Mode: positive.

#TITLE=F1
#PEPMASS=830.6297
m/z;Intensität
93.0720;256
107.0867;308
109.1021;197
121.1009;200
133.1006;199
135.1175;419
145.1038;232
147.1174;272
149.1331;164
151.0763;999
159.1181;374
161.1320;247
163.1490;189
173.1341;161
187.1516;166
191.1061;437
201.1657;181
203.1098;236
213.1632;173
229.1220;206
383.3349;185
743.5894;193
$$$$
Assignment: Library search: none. No confident formula. RT 16.5 min.

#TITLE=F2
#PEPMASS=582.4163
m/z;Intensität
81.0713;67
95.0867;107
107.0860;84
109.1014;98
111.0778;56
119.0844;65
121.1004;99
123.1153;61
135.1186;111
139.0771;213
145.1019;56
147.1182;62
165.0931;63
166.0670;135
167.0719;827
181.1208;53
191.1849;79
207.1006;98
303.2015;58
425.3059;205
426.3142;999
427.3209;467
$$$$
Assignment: Tentative composition C36H56NO5+. RT 16.6 min.

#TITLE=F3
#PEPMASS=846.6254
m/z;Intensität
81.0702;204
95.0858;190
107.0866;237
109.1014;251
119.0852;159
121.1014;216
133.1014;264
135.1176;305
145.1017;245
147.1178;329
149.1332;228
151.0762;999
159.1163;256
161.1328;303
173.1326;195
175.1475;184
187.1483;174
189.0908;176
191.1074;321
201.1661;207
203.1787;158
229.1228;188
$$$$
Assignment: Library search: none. No confident formula. Fragments with one fitting formula: 173.1326 C13H17+, 159.1163 C12H15+, 119.0852 C9H11+, 109.1014 C8H13+, 95.0858 C7H11+, 81.0702 C6H9+. RT 16.8 min.

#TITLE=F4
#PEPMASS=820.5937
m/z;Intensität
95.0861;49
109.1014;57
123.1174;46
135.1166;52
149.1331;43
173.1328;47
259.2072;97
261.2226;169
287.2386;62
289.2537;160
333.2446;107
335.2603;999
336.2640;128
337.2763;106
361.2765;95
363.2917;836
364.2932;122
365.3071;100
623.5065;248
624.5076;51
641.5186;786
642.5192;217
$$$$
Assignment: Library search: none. No confident formula. Fragments with one fitting formula: 109.1014 C8H13+. RT 16.6 min.

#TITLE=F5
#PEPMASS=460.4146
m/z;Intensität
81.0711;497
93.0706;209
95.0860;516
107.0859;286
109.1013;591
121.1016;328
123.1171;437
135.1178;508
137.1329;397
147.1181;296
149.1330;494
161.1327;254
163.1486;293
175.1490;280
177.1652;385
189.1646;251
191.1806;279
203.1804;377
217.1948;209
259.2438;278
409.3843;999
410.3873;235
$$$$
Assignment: Ion C30H54NO2+, likely [M+NH4]+ of C30H50O2; structure open. A better scan would help confirm this. RT 16.7 min.
Annotated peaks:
- 93.0706 C7H9+
- 95.0860 C7H11+
- 107.0859 C8H11+
- 109.1013 C8H13+
- 137.1329 C10H17+
- 163.1486 C12H19+
- 217.1948 C16H25+

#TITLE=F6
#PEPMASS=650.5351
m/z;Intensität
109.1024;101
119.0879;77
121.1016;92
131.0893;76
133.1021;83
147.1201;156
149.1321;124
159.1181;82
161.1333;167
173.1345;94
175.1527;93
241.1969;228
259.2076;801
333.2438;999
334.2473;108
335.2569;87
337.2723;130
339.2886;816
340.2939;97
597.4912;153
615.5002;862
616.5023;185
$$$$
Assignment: Tentative composition C39H72NO6+. This ion alone may not settle the call. RT 16.6 min.

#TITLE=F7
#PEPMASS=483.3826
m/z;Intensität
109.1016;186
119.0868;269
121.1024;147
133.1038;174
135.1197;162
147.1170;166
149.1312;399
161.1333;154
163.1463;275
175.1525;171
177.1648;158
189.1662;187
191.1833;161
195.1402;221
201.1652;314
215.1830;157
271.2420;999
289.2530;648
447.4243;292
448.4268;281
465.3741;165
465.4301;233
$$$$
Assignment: Tentative composition C32H51O3+. This ion alone may not settle the call. RT 16.6 min.

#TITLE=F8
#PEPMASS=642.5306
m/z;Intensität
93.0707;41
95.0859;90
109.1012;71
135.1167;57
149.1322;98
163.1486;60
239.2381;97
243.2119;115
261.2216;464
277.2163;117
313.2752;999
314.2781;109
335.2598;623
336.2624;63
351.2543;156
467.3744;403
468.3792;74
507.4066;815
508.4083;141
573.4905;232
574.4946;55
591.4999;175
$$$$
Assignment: Tentative composition C37H72NO7+. A better scan would help confirm this. RT 16.9 min.
Annotated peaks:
- 95.0859 C7H11+
- 109.1012 C8H13+
- 163.1486 C12H19+
- 261.2216 C18H29O+
- 277.2163 C18H29O2+
- 313.2752 C22H35N+•
- 335.2598 C24H33N+•
- 351.2543 C24H33NO+•

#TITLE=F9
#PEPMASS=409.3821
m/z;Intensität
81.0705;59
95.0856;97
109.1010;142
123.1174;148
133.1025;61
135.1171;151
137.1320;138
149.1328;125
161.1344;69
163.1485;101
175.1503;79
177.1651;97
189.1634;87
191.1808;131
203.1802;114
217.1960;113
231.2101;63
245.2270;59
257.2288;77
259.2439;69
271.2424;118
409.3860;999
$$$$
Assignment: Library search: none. No confident formula. Fragments with one fitting formula: 137.1320 C10H17+, 109.1010 C8H13+, 95.0856 C7H11+. RT 16.8 min.

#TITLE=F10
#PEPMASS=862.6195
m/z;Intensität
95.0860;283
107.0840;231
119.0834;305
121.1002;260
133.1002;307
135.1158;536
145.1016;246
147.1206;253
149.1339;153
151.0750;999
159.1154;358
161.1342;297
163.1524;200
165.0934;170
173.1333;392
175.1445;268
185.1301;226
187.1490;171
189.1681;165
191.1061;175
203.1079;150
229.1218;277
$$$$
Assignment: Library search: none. No confident formula. RT 16.4 min.

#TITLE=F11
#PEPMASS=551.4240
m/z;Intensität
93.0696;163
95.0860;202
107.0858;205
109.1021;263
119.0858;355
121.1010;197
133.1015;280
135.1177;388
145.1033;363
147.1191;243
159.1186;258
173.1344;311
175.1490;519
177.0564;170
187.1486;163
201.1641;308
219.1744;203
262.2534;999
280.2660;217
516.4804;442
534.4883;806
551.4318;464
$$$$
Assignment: Tentative composition C40H55O+. RT 16.5 min.

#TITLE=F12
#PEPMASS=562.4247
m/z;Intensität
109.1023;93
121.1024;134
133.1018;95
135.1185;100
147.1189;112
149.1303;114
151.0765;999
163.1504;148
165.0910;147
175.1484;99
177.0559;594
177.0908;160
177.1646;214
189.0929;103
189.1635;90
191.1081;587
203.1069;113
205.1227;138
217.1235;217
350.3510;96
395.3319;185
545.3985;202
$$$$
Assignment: Tentative composition C37H56NO3+. This ion alone may not settle the call. RT 16.6 min.

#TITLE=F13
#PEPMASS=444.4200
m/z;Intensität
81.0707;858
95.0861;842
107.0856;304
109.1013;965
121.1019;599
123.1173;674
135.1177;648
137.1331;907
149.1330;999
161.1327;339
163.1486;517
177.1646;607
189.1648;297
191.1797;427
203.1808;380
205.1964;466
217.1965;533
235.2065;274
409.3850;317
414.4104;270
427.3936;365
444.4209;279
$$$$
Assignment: Ion C30H54NO+, likely [M+NH4]+ of C30H50O; structure open. A better scan would help confirm this. RT 16.7 min.
Annotated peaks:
- 95.0861 C7H11+
- 107.0856 C8H11+
- 109.1013 C8H13+
- 137.1331 C10H17+
- 163.1486 C12H19+
- 191.1797 C14H23+
- 427.3936 C30H51O+ (loss of NH3)
- 444.4209 C30H54NO+ precursor

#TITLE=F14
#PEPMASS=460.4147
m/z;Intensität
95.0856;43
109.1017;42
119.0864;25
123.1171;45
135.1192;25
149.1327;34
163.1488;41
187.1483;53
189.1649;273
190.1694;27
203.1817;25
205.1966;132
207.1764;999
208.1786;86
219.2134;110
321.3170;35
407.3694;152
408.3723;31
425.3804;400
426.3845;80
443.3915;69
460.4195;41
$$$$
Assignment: Ion formula C30H54NO2+; adduct and structure open. A better scan would help confirm this. RT 16.4 min.

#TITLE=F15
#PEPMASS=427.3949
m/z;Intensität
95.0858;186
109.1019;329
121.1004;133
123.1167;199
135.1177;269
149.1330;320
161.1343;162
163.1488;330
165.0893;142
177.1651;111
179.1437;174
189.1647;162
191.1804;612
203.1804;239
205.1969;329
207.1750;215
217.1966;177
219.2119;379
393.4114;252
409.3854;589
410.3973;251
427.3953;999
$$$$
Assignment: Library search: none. No confident formula. Fragments with one fitting formula: 95.0858 C7H11+. RT 16.8 min.

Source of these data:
Sample origin: Euphorbia hirta
Mass spectrometer: Maxis II q-TOF
Preparation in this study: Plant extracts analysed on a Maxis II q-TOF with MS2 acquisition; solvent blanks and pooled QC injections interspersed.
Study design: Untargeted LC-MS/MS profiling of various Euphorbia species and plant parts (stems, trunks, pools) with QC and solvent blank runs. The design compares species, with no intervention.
Data set: Various plant parts
Repository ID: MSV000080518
